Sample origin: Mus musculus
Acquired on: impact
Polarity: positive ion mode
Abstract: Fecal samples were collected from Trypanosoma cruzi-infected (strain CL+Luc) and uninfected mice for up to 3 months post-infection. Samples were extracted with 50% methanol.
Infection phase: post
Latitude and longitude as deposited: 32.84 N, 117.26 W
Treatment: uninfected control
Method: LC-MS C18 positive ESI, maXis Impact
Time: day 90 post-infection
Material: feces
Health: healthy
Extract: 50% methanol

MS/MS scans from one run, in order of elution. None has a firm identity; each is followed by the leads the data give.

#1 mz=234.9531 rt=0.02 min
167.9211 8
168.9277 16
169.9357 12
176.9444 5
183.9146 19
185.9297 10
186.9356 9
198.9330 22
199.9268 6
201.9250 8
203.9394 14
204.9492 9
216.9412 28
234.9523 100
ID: Reads as inorganic or metal-containing ion. Estimated probability 0.80.

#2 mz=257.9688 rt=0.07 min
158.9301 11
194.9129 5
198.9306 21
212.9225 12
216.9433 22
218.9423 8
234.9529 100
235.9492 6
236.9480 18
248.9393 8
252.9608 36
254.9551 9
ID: Reads as inorganic or metal-containing ion. Estimated probability 0.80.

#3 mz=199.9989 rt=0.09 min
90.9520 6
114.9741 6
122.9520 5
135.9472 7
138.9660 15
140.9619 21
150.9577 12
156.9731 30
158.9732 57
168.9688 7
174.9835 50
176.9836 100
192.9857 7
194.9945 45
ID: Reads as inorganic or metal-containing ion. Estimated probability 0.80.

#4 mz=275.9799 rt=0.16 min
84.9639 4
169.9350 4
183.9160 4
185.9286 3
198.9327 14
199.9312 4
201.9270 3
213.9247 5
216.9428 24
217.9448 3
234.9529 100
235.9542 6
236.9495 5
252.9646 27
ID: Reads as inorganic or metal-containing ion. Estimated probability 0.80.

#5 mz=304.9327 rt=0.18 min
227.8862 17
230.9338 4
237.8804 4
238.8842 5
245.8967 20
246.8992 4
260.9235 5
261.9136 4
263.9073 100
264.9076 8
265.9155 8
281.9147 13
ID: Reads as inorganic or metal-containing ion. Estimated probability 0.80.

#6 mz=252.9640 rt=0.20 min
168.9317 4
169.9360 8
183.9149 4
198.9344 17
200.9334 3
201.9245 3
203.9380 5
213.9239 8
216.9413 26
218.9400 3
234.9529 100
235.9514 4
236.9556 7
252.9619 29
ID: Reads as inorganic or metal-containing ion. Estimated probability 0.80.

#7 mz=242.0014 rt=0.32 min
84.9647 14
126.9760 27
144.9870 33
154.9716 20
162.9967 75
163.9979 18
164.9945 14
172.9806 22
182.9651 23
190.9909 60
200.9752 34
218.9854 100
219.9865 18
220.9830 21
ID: Reads as inorganic or metal-containing ion. Estimated probability 0.80.

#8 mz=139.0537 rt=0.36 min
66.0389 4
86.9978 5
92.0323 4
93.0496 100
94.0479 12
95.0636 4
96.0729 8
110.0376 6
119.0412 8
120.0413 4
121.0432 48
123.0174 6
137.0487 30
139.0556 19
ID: Mass differences fit H2O to 121.0432, CH2O2 to 93.0496.

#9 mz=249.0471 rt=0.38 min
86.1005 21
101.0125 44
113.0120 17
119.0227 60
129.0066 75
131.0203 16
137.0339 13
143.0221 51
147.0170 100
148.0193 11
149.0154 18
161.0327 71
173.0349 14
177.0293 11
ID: Reads as calcium adduct ion (CaC11H14N2Cl+). Estimated probability 0.58.

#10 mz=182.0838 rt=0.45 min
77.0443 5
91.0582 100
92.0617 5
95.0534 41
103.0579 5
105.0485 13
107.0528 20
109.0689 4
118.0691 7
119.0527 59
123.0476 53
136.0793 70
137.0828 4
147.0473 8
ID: Mass differences fit CH2O2 to 136.0793, C2H5NO2 to 107.0528. Candidate ion formulas, none certain: C6H16NO3S+ (score 0.56, explains 59%). If right, neutral C6H15NO3S, [M+H]+. If C6H16NO3S+: assigned ions: 136.0793 C5H14NOS+, 123.0476 C4H11O2S+, 119.0527 C5H11OS+, 118.0691 C5H12NS+, 107.0528 C4H11OS+, 103.0579 C5H11S+, 91.0582 C4H11S+.

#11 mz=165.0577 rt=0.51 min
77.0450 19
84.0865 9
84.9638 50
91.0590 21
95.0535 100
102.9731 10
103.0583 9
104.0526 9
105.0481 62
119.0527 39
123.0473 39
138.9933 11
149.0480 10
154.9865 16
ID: Mass differences fit C2H2O to 123.0473, CH2O2 to 119.0527, C2H2O3 to 91.0590.

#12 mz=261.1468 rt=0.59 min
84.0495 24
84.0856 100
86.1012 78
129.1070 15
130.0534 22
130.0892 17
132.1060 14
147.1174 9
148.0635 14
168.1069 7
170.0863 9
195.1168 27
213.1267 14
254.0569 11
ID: Best ion formula, uncertain: C11H21N2O5+. A better scan would help confirm this. Much of the strong signal is not assigned to this ion.

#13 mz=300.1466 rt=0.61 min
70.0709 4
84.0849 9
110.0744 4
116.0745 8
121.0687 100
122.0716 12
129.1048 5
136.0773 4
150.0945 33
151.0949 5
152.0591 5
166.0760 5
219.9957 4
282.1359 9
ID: Best ion formula, uncertain: C14H22NO6+. A better scan would help confirm this. Much of the strong signal is not assigned to this ion.

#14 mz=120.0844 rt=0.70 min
65.0459 5
77.0426 43 C3H9S+
91.0583 48 C4H11S+
92.0651 5
93.0612 6
93.0742 7
95.0533 24
102.0487 15
103.0580 88 C5H11S+
104.0593 9
105.0486 100
106.0478 7
118.0701 5
120.0848 15 precursor
ID: Best ion formula, uncertain: C5H14NS+. This spectrum alone may not be enough to confirm it. Estimated probability 0.80.

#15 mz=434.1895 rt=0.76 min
127.0909 16
129.1042 9 C6H13N2O+
137.0494 17
169.0996 50 C8H13N2O2+
201.0710 36
235.0568 9 C11H11N2O2S+
257.1985 10 C12H25N4O2+
272.1457 10 C12H22N3O2S+
289.1712 9 C12H25N4O2S+
323.1582 23
374.1728 9 C15H28N5O2S2+
392.1779 22
416.1792 15 C17H30N5O3S2+
434.1909 100 precursor
ID: C17H32N5O4S2+; most likely C17H31N5O4S2 as [M+H]+. No structure assigned. A better scan would help confirm this. Estimated probability 0.81.

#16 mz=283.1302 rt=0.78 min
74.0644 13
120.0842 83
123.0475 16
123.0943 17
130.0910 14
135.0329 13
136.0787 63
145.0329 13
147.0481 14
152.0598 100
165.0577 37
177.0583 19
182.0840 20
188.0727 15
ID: Best ion formula, uncertain: C13H19N2O5+. Much of the strong signal is not assigned to this ion.

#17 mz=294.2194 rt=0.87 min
72.0872 9
84.0485 3
84.0858 10
86.1017 4
107.0522 28
110.0754 6
120.0844 20
136.0791 16
147.1188 4
149.0647 8
182.0854 4
206.1200 100 C12H16NO2+
207.1220 11
277.1924 10 C16H25N2O2+
ID: Best ion formula, uncertain: C16H28N3O2+. Estimated probability 0.57.
Structure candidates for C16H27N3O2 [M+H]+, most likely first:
  NCCCCNCCCNC(=O)CCc1ccc(O)cc1 (in silico): 14%
  none of these: 86%

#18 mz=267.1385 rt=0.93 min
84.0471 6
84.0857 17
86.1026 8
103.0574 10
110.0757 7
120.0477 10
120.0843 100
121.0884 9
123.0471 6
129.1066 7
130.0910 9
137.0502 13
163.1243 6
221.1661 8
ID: Best ion formula, uncertain: C18H19O2+. This spectrum alone may not be enough to confirm it. Much of the strong signal is not assigned to this ion.

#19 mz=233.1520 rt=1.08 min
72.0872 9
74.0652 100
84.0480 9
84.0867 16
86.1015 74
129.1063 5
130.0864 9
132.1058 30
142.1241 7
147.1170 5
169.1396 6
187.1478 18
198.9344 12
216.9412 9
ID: Best ion formula, uncertain: C10H21N2O4+. A better scan would help confirm this. Much of the strong signal is not assigned to this ion.

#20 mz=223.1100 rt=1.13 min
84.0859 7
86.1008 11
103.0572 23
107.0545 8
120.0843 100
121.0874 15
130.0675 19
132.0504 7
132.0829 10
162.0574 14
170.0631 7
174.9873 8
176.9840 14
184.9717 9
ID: No confident match or formula.

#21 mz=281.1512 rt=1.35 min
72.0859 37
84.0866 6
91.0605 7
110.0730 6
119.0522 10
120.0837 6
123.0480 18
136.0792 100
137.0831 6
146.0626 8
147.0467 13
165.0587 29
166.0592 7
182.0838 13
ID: C14H21N2O4+; most likely C14H20N2O4 as [M+H]+. No structure assigned. Much of the strong signal is not assigned to this ion.

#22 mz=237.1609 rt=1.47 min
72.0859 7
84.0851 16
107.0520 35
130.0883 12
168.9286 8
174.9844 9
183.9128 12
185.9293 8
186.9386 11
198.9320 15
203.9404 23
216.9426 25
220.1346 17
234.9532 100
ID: Mass differences fit NH3 to 220.1346.

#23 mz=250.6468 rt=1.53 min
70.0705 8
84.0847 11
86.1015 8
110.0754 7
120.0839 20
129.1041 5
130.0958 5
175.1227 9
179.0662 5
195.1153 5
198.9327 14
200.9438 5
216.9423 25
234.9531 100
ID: Reads as inorganic or metal-containing ion. Estimated probability 0.80.

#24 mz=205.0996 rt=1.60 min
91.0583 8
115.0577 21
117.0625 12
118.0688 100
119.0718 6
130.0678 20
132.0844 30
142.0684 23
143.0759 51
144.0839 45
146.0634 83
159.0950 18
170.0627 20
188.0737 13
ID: C11H13N2O2+; most likely C11H12N2O2 as [M+H]+. No structure assigned. Much of the strong signal is not assigned to this ion.

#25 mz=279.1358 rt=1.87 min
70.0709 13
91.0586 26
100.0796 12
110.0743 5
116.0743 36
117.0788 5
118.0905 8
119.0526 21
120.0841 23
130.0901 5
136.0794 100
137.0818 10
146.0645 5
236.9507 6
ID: Best ion formula, uncertain: C14H19N2O4+. A better scan would help confirm this. Much of the strong signal is not assigned to this ion.

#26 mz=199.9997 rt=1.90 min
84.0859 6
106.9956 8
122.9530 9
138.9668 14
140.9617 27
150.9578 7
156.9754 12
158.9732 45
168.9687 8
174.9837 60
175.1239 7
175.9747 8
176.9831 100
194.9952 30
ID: Reads as inorganic or metal-containing ion. Estimated probability 0.80.

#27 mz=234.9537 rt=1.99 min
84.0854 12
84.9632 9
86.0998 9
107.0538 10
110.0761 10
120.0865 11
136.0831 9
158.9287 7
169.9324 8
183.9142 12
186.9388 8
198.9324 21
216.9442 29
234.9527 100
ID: Reads as inorganic or metal-containing ion. A better scan would help confirm this. Estimated probability 0.78.

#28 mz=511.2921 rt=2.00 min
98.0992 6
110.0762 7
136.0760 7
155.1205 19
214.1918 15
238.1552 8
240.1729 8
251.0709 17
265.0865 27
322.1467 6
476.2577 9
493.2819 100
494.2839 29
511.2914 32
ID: Candidate ion formulas, none certain: C28H39N4O5+ (score 0.20, explains 78%).

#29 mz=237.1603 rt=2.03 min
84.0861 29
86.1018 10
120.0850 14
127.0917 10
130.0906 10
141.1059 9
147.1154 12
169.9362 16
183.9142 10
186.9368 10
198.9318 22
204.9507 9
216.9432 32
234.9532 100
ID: Best ion formula, uncertain: C13H21N2O2+. This spectrum alone may not be enough to confirm it. Much of the strong signal is not assigned to this ion.
